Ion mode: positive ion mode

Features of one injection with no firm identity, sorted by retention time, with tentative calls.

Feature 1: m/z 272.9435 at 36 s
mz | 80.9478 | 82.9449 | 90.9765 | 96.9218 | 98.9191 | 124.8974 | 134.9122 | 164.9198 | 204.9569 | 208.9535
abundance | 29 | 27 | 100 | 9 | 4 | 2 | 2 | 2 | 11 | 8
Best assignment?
Reads as inorganic or metal-containing ion. Confidence 0.80.

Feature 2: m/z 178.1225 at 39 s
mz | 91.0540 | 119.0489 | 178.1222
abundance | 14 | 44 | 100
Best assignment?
Composition C11H16NO+; not identified further. A better scan would help confirm this. Confidence 0.98.
Peaks: 178.1222 = precursor; 119.0489 = C8H7O+; 91.0540 = C7H7+

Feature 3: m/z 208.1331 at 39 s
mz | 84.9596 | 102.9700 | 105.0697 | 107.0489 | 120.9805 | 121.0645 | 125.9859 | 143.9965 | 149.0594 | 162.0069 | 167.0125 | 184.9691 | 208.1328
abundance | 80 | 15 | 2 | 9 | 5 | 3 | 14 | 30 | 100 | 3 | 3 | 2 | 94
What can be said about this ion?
Composition C12H18NO2+; not identified further.

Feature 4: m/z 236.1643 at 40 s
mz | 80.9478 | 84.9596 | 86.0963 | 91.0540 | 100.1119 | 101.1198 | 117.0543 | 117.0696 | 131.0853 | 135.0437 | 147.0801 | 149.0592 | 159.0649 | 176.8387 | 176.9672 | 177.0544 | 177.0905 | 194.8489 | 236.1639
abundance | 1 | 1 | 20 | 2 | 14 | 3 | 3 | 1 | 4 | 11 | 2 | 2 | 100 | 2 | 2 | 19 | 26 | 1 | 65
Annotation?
Best ion formula, uncertain: C14H22NO2+.

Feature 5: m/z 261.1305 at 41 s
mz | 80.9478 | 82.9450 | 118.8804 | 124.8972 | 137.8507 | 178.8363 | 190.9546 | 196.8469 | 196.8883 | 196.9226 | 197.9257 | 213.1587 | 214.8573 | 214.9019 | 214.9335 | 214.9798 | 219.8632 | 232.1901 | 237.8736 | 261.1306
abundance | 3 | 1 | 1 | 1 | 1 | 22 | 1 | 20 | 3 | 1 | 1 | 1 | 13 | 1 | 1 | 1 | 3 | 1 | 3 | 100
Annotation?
Composition C10H22NaO6+; not identified further. This ion alone may not settle the call.

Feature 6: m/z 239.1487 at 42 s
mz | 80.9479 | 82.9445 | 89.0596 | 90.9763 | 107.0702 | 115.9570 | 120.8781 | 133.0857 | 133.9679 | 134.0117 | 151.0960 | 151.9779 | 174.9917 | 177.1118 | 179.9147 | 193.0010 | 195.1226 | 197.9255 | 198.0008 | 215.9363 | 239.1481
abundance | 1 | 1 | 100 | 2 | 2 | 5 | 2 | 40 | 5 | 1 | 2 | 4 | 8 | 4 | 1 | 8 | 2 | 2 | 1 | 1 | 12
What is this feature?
Likely pentaethylene glycol, OCCOCCOCCOCCOCCO (C10H22O6, [M+H]+). A better scan would help confirm this. Confidence 0.84.
Chance of each structure for C10H22O6 [M+H]+: pentaethylene glycol, OCCOCCOCCOCCOCCO: 0.84; not listed: 0.16
Peaks: 239.1481 = precursor; 177.1118 = C8H17O4+ (*CCOCCOCCOCCO); 133.0857 = C6H13O3+ (*CCOCCOCCO); 89.0596 = C4H9O2+ (*CCOCCO)

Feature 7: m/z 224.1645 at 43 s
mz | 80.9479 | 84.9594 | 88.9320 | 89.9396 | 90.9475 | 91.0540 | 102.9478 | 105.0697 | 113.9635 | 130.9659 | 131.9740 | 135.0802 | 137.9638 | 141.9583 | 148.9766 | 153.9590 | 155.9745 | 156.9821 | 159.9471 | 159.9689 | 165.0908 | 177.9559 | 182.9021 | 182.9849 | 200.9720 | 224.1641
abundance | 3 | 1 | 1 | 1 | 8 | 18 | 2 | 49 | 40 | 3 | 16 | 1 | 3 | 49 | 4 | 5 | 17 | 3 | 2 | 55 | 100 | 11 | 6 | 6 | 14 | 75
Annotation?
Best ion formula, uncertain: C13H22NO2+. A better scan would help confirm this.

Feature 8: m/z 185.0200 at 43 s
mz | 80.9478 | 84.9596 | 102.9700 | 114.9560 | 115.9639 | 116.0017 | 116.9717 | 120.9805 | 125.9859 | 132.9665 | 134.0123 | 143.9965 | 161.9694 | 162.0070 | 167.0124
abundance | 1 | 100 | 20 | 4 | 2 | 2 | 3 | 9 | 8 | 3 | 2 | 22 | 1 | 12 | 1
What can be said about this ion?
Reads as inorganic or metal-containing ion. Confidence 0.80.

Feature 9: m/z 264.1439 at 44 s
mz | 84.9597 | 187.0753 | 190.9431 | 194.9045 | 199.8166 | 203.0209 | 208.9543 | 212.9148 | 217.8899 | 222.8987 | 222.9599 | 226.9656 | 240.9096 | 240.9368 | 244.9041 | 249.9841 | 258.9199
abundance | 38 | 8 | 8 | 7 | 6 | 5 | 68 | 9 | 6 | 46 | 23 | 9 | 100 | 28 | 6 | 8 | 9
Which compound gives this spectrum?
Reads as inorganic or metal-containing ion. Confidence 0.80.

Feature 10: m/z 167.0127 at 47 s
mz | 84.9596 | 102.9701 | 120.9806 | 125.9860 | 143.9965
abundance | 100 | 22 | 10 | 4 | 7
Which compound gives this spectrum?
Reads as inorganic or metal-containing ion. Confidence 0.80.

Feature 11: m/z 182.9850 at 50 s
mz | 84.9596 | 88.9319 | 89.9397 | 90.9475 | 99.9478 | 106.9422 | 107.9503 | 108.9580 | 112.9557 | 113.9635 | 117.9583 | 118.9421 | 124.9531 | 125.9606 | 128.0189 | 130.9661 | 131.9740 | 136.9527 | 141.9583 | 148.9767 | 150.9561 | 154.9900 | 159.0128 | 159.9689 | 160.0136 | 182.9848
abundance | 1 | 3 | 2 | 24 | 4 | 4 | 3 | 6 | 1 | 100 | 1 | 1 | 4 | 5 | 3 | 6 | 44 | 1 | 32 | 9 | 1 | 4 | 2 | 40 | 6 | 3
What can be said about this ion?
Reads as inorganic or metal-containing ion. Confidence 0.80.

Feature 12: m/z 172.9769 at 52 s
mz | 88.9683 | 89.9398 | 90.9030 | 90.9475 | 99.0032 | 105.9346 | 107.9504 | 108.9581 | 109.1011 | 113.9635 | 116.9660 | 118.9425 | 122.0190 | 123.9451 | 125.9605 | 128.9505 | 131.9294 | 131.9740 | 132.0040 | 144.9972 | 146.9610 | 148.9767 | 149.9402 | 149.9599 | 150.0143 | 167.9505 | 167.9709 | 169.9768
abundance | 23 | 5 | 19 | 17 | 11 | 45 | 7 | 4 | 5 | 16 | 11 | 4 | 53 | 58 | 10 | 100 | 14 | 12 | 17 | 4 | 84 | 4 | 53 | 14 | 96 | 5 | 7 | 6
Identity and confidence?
Reads as inorganic or metal-containing ion. Confidence 0.80.

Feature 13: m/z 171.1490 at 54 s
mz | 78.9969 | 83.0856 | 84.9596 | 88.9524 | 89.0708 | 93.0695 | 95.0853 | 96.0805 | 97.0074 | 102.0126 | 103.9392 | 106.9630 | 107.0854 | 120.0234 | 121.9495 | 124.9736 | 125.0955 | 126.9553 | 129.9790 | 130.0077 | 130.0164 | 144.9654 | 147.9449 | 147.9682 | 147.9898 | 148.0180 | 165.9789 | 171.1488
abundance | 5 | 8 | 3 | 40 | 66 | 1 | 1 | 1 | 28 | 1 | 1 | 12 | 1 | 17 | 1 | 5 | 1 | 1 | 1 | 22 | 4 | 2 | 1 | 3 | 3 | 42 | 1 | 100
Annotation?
Tentatively 3-Cyclohexyl-1,1-dimethylurea, CN(C)C(=O)NC1CCCCC1 (C9H18N2O, [M+H]+).

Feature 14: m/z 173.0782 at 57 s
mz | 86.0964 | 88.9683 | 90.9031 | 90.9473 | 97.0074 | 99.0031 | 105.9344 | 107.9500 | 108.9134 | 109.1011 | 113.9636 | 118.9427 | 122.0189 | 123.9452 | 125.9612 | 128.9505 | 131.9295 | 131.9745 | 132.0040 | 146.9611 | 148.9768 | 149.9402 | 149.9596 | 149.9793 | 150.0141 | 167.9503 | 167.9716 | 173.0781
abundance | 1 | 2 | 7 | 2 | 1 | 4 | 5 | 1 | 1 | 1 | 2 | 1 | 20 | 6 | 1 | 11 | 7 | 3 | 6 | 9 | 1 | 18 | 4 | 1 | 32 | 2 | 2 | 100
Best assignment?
Best ion formula, uncertain: C6H14NaO4+. This spectrum alone may not be enough to confirm it.

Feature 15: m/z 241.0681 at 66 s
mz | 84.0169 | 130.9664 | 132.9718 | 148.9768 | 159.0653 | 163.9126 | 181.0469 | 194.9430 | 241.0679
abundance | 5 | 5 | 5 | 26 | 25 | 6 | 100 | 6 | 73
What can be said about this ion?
Best ion formula, uncertain: C9H14NaO6+. A better scan would help confirm this. Confidence 0.83.
Chance of each structure for C9H14O6 [M+Na]+: triacetin, CC(=O)OCC(COC(C)=O)OC(C)=O: 0.17; 3-acetyloxy-2-(acetyloxymethyl)-2-methylpropanoic acid, CC(=O)OCC(C)(COC(C)=O)C(=O)O: 0.04; not listed: 0.79
Peaks: 241.0679 = precursor; 181.0469 = C7H10NaO4+; 159.0653 = C7H11O4+
